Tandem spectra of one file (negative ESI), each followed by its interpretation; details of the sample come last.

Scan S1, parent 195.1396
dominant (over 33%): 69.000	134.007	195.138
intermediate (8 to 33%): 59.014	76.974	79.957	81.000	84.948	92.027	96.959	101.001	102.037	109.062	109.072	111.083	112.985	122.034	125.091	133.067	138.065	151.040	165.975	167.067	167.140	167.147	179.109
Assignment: Ion C12H19O2-, likely [M-H]- of C12H20O2; structure open. Much of the strong signal is not assigned to this ion. RT 0.5 min.

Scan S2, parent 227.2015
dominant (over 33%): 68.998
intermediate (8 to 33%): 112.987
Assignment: Ion C14H27O2-, likely [M-H]- of C14H28O2; structure open. RT 0.6 min.

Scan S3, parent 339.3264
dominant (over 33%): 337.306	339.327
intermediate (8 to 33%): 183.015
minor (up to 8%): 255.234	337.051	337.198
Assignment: Ion C22H43O2-, likely [M-H]- of C22H44O2; structure open. The spectrum may be mixed. RT 0.5 min.

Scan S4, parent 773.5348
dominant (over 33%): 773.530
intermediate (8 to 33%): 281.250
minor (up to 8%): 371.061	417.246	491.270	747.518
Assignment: Assigned ions: 747.518 C40H76O10P-, 281.250 C18H33O2-. Ion C42H78O10P-, likely [M-H]- of C42H79O10P; structure open. Class: Glycerophospholipids. RT 0.6 min.

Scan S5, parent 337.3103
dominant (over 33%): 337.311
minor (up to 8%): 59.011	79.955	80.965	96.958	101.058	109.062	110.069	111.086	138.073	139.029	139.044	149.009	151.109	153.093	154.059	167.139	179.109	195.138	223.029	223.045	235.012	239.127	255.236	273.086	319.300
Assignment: Assigned ions: 319.300 C22H39O-, 195.138 C12H19O2-, 153.093 C9H13O2-. Tentative composition C22H41O2-. RT 0.5 min.

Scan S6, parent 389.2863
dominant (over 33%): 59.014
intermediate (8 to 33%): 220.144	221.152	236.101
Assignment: Tentative composition C21H41O6-. This scan alone may not settle the call. RT 0.6 min.

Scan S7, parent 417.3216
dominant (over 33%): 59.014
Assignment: The ion is C23H45O6-. This scan alone may not settle the call. RT 0.5 min.

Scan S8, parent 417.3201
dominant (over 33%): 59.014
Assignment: The ion is C23H45O6-. This scan alone may not settle the call. RT 0.6 min.

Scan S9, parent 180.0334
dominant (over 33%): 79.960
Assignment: The ion is C5H10NO4S-. This scan alone may not settle the call. Much of the strong signal is not assigned to this ion. RT 0.6 min.

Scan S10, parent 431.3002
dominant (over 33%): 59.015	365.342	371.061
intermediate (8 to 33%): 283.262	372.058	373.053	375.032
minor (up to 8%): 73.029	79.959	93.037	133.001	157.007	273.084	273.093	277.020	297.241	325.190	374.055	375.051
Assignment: The ion is C23H43O7-. This scan alone may not settle the call. Much of the strong signal is not assigned to this ion. The spectrum may be mixed. RT 0.5 min.

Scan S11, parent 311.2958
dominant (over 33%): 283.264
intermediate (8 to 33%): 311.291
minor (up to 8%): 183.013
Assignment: Tentative composition C20H39O2-. This scan alone may not settle the call. RT 0.6 min.
Chance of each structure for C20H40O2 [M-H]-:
  eicosanoate, CCCCCCCCCCCCCCCCCCCC(=O)O (0.12)
  something else (0.88)

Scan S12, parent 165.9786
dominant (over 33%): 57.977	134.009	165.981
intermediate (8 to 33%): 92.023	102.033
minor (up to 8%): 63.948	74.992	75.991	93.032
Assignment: The ion is C7H4NS2-. This scan alone may not settle the call. Much of the strong signal is not assigned to this ion. RT 0.5 min.

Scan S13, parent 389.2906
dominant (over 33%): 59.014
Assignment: Tentative composition C21H41O6-. RT 0.5 min.

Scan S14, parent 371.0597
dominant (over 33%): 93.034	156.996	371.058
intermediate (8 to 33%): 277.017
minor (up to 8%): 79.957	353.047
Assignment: Fragments: 353.047 C19H13O5S-, 277.017 C13H9O5S-, 156.996 C6H5O3S-, 93.034 C6H5O-. Tentatively 2-[hydroxy-bis(4-hydroxyphenyl)methyl]benzenesulfonic acid, O=S(=O)(O)c1ccccc1C(O)(c1ccc(O)cc1)c1ccc(O)cc1 (C19H16O6S, [M-H]-). RT 0.6 min.
Chance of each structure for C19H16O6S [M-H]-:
  2-[hydroxy-bis(4-hydroxyphenyl)methyl]benzenesulfonic acid, O=S(=O)(O)c1ccccc1C(O)(c1ccc(O)cc1)c1ccc(O)cc1 (0.59)
  something else (0.41)

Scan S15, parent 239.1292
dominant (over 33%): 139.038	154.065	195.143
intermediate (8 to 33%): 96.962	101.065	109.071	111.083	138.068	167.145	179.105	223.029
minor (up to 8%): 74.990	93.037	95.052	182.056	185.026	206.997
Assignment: The ion is C13H19O4-. Much of the strong signal is not assigned to this ion. RT 0.5 min.

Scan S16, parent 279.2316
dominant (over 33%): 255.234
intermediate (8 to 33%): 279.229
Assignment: The ion is C18H31O2-. May be an in-source fragment. RT 0.6 min.

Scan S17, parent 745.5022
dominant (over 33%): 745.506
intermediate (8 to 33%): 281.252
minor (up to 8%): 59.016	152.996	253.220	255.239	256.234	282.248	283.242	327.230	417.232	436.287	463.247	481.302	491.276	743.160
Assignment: The ion is C40H74O10P-. This scan alone may not settle the call. RT 0.6 min.

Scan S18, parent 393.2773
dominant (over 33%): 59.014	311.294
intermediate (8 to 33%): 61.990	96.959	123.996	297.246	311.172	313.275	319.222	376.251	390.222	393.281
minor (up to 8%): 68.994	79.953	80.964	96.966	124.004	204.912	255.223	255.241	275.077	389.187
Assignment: Precursor loses NH3 to 376.251. Small ions: 59.014 C2H3O2-. RT 0.5 min.

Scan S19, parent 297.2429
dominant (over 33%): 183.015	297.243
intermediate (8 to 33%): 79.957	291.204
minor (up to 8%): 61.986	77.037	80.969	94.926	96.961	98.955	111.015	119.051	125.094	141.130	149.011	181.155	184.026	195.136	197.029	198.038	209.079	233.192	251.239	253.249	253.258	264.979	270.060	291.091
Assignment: Tentative composition C18H33O3-. RT 0.5 min.

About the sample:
Organism: Homo sapiens
Instrument: ABI Sciex 6600 TripleTOF
Preparation in this study: Cells washed with PBS, extracted with cold methanol/acetonitrile (1:1), dried, redissolved in acetonitrile/water; HILIC (BEH Amide) with ammonium acetate/hydroxide and acetonitrile gradient; AB Sciex 6600 TripleTOF, positive and negative modes.
Strain: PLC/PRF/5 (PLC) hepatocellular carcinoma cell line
Material: Cultured cells
Genotype: circLARP2 knockout
Sample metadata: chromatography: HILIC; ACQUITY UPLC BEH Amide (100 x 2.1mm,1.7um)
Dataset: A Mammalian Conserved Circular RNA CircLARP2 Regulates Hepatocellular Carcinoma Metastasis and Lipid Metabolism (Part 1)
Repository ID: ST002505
